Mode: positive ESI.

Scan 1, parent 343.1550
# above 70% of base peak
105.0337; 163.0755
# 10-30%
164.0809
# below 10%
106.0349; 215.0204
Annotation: Tentatively Di(propylene glycol) dibenzoate, CC(COCC(C)OC(=O)c1ccccc1)OC(=O)c1ccccc1 (C20H22O5, [M+H]+). Estimated probability 0.61. tR 4 s.
Peak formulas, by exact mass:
- 105.0337: C7H5O+
- 163.0755: C10H11O2+
Chance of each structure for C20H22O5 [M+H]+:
- Di(propylene glycol) dibenzoate, CC(COCC(C)OC(=O)c1ccccc1)OC(=O)c1ccccc1, p=61%
- 2-(2-benzoyloxypropoxy)propyl benzoate, CC(COC(=O)c1ccccc1)OCC(C)OC(=O)c1ccccc1, p=11%
- 3-(3-benzoyloxypropoxy)propyl benzoate, O=C(OCCCOCCCOC(=O)c1ccccc1)c1ccccc1, p=10%
- 2-(1-benzoyloxypropan-2-yloxy)propyl benzoate, CC(COC(=O)c1ccccc1)OC(C)COC(=O)c1ccccc1, p=9%
- other, p=9%

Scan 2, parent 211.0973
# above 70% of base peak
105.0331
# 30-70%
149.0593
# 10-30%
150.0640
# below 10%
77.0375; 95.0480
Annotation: Likely 2-(2-Hydroxyethoxy)ethyl benzoate, O=C(OCCOCCO)c1ccccc1 (C11H14O4, [M+H]+). Estimated probability 0.76. tR 4 s.
Peak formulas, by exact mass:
- 77.0375: C6H5+ phenyl
- 95.0480: C6H7O+
- 105.0331: C7H5O+ benzoyl
- 149.0593: C9H9O2+ (*CCOC(=O)c1ccccc1)
Chance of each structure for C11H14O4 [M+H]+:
- 2-(2-Hydroxyethoxy)ethyl benzoate, O=C(OCCOCCO)c1ccccc1, p=76%
- other, p=24%

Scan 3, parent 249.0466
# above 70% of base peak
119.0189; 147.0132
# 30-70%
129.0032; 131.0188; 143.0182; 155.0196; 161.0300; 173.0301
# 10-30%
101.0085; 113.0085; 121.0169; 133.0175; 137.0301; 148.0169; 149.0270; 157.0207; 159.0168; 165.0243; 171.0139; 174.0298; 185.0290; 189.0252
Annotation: Mass differences fit C2H4O2 to 189.0252, CH2O2 + H2O to 185.0290. tR 14 s.

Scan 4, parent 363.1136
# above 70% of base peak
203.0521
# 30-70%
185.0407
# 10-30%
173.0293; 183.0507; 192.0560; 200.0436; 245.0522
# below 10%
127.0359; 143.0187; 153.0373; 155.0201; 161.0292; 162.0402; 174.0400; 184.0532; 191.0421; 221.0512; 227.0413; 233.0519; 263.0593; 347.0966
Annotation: Mass differences fit C6H12O6 to 183.0507. Candidate ion formulas, none certain: C16H19N4O4S+, score 0.23. tR 16 s.

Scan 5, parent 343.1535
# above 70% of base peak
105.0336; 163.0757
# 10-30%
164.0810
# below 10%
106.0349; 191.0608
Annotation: Tentatively Di(propylene glycol) dibenzoate, CC(COCC(C)OC(=O)c1ccccc1)OC(=O)c1ccccc1 (C20H22O5, [M+H]+). Estimated probability 0.61. tR 38 s.
Peak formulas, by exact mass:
- 105.0336: C7H5O+
- 163.0757: C10H11O2+
Chance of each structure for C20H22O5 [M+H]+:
- Di(propylene glycol) dibenzoate, CC(COCC(C)OC(=O)c1ccccc1)OC(=O)c1ccccc1, p=61%
- 2-(2-benzoyloxypropoxy)propyl benzoate, CC(COC(=O)c1ccccc1)OCC(C)OC(=O)c1ccccc1, p=11%
- 3-(3-benzoyloxypropoxy)propyl benzoate, O=C(OCCCOCCCOC(=O)c1ccccc1)c1ccccc1, p=10%
- 2-(1-benzoyloxypropan-2-yloxy)propyl benzoate, CC(COC(=O)c1ccccc1)OC(C)COC(=O)c1ccccc1, p=9%
- other, p=9%

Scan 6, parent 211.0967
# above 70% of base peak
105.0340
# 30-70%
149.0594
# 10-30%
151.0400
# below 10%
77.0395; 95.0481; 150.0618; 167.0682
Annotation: Likely 2-(2-Hydroxyethoxy)ethyl benzoate, O=C(OCCOCCO)c1ccccc1 (C11H14O4, [M+H]+). Estimated probability 0.74. tR 49 s.
Peak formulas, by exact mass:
- 77.0395: C6H5+ phenyl
- 95.0481: C6H7O+
- 105.0340: C7H5O+ benzoyl
- 149.0594: C9H9O2+ (*CCOC(=O)c1ccccc1)
- 151.0400: C8H7O3+
Chance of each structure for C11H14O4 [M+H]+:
- 2-(2-Hydroxyethoxy)ethyl benzoate, O=C(OCCOCCO)c1ccccc1, p=74%
- other, p=26%

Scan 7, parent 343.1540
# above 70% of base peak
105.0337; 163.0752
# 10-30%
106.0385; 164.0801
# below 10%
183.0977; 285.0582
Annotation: Tentatively Di(propylene glycol) dibenzoate, CC(COCC(C)OC(=O)c1ccccc1)OC(=O)c1ccccc1 (C20H22O5, [M+H]+). Likely class: Benzene and substituted derivatives. Estimated probability 0.60. tR 71 s.
Peak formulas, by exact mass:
- 105.0337: C7H5O+
- 163.0752: C10H11O2+
Chance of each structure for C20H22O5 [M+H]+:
- Di(propylene glycol) dibenzoate, CC(COCC(C)OC(=O)c1ccccc1)OC(=O)c1ccccc1, p=60%
- 2-(2-benzoyloxypropoxy)propyl benzoate, CC(COC(=O)c1ccccc1)OCC(C)OC(=O)c1ccccc1, p=11%
- 3-(3-benzoyloxypropoxy)propyl benzoate, O=C(OCCCOCCCOC(=O)c1ccccc1)c1ccccc1, p=10%
- 2-(1-benzoyloxypropan-2-yloxy)propyl benzoate, CC(COC(=O)c1ccccc1)OC(C)COC(=O)c1ccccc1, p=9%
- other, p=10%

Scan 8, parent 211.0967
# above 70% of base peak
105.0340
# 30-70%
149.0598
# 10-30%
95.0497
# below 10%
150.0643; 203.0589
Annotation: Likely 2-(2-Hydroxyethoxy)ethyl benzoate, O=C(OCCOCCO)c1ccccc1 (C11H14O4, [M+H]+). Estimated probability 0.75. tR 72 s.
Peak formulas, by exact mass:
- 95.0497: C6H7O+
- 105.0340: C7H5O+ benzoyl
- 149.0598: C9H9O2+ (*CCOC(=O)c1ccccc1)
Chance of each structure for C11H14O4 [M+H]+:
- 2-(2-Hydroxyethoxy)ethyl benzoate, O=C(OCCOCCO)c1ccccc1, p=75%
- other, p=25%

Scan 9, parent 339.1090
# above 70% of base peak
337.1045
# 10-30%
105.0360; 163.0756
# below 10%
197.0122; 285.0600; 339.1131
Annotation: Tentatively Diethylene glycol dibenzoate, O=C(OCCOCCOC(=O)c1ccccc1)c1ccccc1 (C18H18O5, [M+Na]+). The selected precursor is its M+2 isotope peak. Estimated probability 0.51. tR 78 s.

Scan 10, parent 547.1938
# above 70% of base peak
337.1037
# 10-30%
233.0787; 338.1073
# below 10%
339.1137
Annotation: Candidate ion formulas, none certain: C26H31N2O11+, score 0.10. tR 82 s.

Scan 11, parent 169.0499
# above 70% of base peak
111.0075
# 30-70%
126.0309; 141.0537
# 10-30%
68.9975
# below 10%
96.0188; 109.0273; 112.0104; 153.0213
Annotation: Tentatively 2,6-Dimethoxyquinone, COC1=CC(=O)C=C(OC)C1=O (C8H8O4, [M+H]+). Likely class: Organooxygen compounds. Estimated probability 0.60. tR 106 s.
Peak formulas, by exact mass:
- 68.9975: C3HO2+
- 109.0273: C6H5O2+
- 111.0075: C5H3O3+
- 141.0537: C7H9O3+
Chance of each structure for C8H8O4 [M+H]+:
- 2,6-Dimethoxyquinone, COC1=CC(=O)C=C(OC)C1=O, p=60%
- 2,5-Dimethoxy-1,4-benzoquinone, COC1=CC(=O)C(OC)=CC1=O, p=14%
- 4,5-dimethoxycyclohexa-3,5-diene-1,2-dione, COC1=CC(=O)C(=O)C=C1OC, p=5%
- 3,5-dimethoxycyclohexa-3,5-diene-1,2-dione, COC1=CC(=O)C(=O)C(OC)=C1, p=4%
- other, p=17%

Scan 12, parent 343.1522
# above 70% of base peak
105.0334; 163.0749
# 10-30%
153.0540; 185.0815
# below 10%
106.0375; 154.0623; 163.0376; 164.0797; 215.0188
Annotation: Tentatively Di(propylene glycol) dibenzoate, CC(COCC(C)OC(=O)c1ccccc1)OC(=O)c1ccccc1 (C20H22O5, [M+H]+). Estimated probability 0.60. tR 134 s.
Peak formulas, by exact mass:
- 105.0334: C7H5O+
- 153.0540: C8H9O3+
- 163.0376: C9H7O3+
- 163.0749: C10H11O2+
- 185.0815: C9H13O4+
Chance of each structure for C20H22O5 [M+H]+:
- Di(propylene glycol) dibenzoate, CC(COCC(C)OC(=O)c1ccccc1)OC(=O)c1ccccc1, p=60%
- 2-(2-benzoyloxypropoxy)propyl benzoate, CC(COC(=O)c1ccccc1)OCC(C)OC(=O)c1ccccc1, p=11%
- 3-(3-benzoyloxypropoxy)propyl benzoate, O=C(OCCCOCCCOC(=O)c1ccccc1)c1ccccc1, p=10%
- 2-(1-benzoyloxypropan-2-yloxy)propyl benzoate, CC(COC(=O)c1ccccc1)OC(C)COC(=O)c1ccccc1, p=9%
- other, p=10%

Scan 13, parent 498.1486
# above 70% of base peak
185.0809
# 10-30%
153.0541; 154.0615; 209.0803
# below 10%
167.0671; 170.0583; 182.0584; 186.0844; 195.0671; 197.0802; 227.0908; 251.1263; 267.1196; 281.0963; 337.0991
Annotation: Tentative composition C19H29N3NaO9S+. This ion alone may not settle the call. Estimated probability 0.69. tR 151 s.

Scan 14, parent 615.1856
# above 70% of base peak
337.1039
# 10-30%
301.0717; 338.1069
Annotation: Tentative composition C26H40NaO11S2+. This ion alone may not settle the call. Estimated probability 0.62. tR 156 s.

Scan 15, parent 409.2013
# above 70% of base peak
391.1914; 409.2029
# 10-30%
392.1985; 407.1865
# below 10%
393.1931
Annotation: Mass differences fit H2O to 391.1914. Candidate ion formulas, none certain: C17H33N2O7S+, score 0.14. tR 163 s.

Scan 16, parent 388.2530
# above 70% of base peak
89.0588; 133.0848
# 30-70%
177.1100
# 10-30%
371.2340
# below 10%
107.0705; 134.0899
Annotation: Likely Octaethylene glycol, OCCOCCOCCOCCOCCOCCOCCOCCO (C16H34O9, [M+NH4]+). Likely class: Organooxygen compounds. Estimated probability 0.90. tR 169 s.
Peak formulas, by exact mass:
- 89.0588: C4H9O2+ (*CCOCCO)
- 107.0705: C4H11O3+ (*OCCOCCO)
- 133.0848: C6H13O3+ (*CCOCCOCCO)
Chance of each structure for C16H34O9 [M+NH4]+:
- Octaethylene glycol, OCCOCCOCCOCCOCCOCCOCCOCCO, p=90%
- other, p=10%

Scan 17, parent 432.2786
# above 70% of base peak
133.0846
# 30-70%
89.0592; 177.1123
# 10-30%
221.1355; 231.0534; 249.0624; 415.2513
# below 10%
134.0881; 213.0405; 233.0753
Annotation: Likely Nonaethylene glycol, OCCOCCOCCOCCOCCOCCOCCOCCOCCO (C18H38O10, [M+NH4]+). Likely class: Organooxygen compounds. Estimated probability 0.85. tR 179 s.
Peak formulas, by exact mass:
- 89.0592: C4H9O2+ (*CCOCCO)
- 133.0846: C6H13O3+ (*CCOCCOCCO)
- 177.1123: C8H17O4+ (*CCOCCOCCOCCO)
- 221.1355: C17H17+
- 415.2513: C18H39O10+
Chance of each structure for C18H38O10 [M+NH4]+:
- Nonaethylene glycol, OCCOCCOCCOCCOCCOCCOCCOCCOCCO, p=85%
- other, p=15%

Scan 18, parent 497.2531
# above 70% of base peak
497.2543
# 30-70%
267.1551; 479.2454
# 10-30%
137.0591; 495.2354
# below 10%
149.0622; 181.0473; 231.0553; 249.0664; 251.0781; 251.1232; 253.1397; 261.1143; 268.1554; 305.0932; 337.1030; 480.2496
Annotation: Mass differences fit H2O to 479.2454. Candidate ion formulas, none certain: C24H37N2O9+, score 0.12. tR 184 s.

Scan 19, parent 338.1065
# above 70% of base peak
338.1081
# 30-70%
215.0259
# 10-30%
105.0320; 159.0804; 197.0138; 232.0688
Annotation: Tentative composition C18H18NaO5+. The selected precursor is its M+1 isotope peak. Estimated probability 0.68. tR 189 s.

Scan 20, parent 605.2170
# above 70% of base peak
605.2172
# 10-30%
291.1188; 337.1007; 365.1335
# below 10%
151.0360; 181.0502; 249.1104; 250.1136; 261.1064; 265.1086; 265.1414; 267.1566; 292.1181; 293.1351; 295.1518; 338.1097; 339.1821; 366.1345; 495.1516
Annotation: Likely Lyoniresinol 9'-glucoside, COc1cc(C2c3c(cc(OC)c(O)c3OC)CC(CO)C2COC2OC(CO)C(O)C(O)C2O)cc(OC)c1O or a close isomer (C28H38O13, [M+Na]+). Likely class: Lignan glycosides. Estimated probability 0.73. tR 190 s.
Peak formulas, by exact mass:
- 151.0360: C6H8NaO3+
- 181.0502: C9H9O4+
- 265.1086: C14H17O5+
- 337.1007: C9H21O13+
- 605.2172: C28H38NaO13+ precursor
Chance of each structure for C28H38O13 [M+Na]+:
- Lyoniresinol 9'-glucoside, COc1cc(C2c3c(cc(OC)c(O)c3OC)CC(CO)C2COC2OC(CO)C(O)C(O)C2O)cc(OC)c1O, p=73%
- Lyoniresinol 9-glucoside, COc1cc(C2c3c(cc(OC)c(O)c3OC)CC(COC3OC(CO)C(O)C(O)C3O)C2CO)cc(OC)c1O, p=3%
- other, p=24%

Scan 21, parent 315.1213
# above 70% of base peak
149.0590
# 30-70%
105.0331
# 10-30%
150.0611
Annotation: Tentatively Diethylene glycol dibenzoate, O=C(OCCOCCOC(=O)c1ccccc1)c1ccccc1 (C18H18O5, [M+H]+). A better scan would help confirm this. Estimated probability 0.65. tR 192 s.
Peak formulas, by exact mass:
- 105.0331: C7H5O+
- 149.0590: C9H9O2+
Chance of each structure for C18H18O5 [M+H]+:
- Diethylene glycol dibenzoate, O=C(OCCOCCOC(=O)c1ccccc1)c1ccccc1, p=65%
- other, p=35%

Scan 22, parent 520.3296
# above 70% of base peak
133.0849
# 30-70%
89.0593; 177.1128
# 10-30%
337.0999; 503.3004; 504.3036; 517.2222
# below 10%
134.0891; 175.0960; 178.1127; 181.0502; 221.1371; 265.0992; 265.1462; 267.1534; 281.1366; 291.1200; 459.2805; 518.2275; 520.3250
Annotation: Ion formula C22H50NO12+; adduct and structure open. A better scan would help confirm this. Estimated probability 0.96. tR 193 s.
Peak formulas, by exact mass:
- 89.0593: C4H9O2+
- 133.0849: C6H13O3+
- 175.0960: C8H15O4+
- 177.1128: C8H17O4+
- 181.0502: C9H9O4+
- 221.1371: C10H21O5+
- 281.1366: C15H21O5+
- 459.2805: C20H43O11+

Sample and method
Species: Homo sapiens
MS platform: maXis
Preparation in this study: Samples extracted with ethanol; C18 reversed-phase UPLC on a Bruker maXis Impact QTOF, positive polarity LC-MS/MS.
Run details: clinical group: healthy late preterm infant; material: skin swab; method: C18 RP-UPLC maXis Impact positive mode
